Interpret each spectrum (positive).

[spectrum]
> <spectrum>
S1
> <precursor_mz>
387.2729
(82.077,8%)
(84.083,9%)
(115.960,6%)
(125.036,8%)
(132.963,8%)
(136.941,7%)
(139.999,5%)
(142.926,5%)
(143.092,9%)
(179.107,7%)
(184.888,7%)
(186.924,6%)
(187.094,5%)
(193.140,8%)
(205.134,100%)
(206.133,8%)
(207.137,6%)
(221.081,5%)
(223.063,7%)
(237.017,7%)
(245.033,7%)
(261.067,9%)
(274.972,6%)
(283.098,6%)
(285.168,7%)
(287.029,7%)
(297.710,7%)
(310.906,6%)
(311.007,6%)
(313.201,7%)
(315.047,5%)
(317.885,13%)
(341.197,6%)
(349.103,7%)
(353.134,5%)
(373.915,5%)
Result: Ion formula C20H36N4NaO2+; adduct and structure open. A better scan would help confirm this. tR 4.0 min.
Peak formulas, by exact mass: 143.092 = C5H11N4O+ | 179.107 = C11H15O2+ | 205.134 = C12H17N2O+ | 285.168 = C14H22N4NaO+ | 313.201 = C16H26N4NaO+ (loss of C4H10O)

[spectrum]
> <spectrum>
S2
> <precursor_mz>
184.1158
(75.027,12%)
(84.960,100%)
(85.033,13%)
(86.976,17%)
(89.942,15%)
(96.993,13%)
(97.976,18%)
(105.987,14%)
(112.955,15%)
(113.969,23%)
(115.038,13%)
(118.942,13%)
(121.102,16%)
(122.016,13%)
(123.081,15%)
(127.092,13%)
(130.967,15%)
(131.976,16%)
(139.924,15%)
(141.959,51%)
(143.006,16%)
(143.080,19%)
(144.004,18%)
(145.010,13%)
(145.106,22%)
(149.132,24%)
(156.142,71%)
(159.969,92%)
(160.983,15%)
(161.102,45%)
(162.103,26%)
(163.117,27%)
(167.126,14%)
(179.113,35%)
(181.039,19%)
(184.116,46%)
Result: No confident formula. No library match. tR 4.0 min.

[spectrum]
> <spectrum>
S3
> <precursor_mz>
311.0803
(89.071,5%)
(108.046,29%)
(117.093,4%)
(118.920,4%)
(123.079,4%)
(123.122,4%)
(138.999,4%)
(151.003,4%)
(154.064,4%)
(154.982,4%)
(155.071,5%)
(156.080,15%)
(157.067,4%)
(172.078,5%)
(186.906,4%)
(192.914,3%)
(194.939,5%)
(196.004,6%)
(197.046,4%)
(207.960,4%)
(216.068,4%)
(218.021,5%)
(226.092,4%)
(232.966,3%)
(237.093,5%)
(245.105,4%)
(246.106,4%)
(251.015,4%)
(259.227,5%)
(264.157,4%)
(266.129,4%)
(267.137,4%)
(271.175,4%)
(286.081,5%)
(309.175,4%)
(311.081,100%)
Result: Tentatively Sulfadimethoxine, COc1cc(NS(=O)(=O)c2ccc(N)cc2)nc(OC)n1 or a related isomer (C12H14N4O4S, [M+H]+). tR 4.1 min.

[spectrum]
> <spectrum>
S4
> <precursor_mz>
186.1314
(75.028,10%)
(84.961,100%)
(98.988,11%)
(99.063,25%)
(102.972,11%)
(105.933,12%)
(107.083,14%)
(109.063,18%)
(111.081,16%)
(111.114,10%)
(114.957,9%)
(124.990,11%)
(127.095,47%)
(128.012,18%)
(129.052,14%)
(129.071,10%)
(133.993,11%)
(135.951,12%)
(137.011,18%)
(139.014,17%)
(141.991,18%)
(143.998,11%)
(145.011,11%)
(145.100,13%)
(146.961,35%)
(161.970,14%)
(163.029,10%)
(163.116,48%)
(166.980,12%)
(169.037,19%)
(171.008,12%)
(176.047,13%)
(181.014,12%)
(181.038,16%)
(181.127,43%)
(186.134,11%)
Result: No confident formula. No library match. tR 4.5 min.

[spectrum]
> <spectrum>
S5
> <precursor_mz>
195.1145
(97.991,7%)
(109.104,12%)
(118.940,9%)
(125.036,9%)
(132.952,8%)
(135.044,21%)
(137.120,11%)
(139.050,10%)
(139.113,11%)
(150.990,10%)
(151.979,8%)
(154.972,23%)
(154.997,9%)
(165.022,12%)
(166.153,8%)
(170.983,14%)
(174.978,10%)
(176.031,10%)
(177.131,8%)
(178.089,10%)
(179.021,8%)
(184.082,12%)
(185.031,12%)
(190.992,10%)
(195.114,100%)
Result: Tentative composition C8H20O3P+. The call may need more than this one scan. tR 4.8 min.

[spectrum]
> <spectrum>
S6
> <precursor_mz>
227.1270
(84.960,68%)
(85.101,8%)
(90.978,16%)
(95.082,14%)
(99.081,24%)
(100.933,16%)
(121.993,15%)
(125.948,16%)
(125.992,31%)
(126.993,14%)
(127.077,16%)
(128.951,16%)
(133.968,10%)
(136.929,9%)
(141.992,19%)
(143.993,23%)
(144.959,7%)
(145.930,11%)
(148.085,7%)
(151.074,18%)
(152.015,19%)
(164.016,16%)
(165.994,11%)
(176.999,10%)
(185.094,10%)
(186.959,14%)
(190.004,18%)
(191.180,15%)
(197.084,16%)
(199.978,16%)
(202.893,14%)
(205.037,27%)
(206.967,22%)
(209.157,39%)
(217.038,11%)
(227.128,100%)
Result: Tentative composition C12H19O4+. The call may need more than this one scan. Some main peaks are unassigned, so the spectrum may be mixed. tR 5.0 min.

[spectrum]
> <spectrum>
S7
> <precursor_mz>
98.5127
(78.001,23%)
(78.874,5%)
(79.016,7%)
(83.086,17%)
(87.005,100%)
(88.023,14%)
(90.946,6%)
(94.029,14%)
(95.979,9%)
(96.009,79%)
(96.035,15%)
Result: No confident formula. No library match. tR 5.1 min.

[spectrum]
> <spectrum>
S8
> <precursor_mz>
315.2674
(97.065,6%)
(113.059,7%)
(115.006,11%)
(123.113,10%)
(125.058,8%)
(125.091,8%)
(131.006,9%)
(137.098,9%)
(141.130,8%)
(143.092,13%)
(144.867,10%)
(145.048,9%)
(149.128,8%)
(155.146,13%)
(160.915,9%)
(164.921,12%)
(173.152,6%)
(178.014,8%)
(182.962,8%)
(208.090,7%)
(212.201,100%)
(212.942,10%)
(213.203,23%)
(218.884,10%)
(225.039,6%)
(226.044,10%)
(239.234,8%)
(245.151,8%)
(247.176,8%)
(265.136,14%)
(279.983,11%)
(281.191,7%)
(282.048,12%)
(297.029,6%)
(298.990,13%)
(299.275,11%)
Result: No confident formula. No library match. tR 5.1 min.

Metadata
Instrument: maXis 4G
Run type: blank
Project: Nobel twin study blood plasma
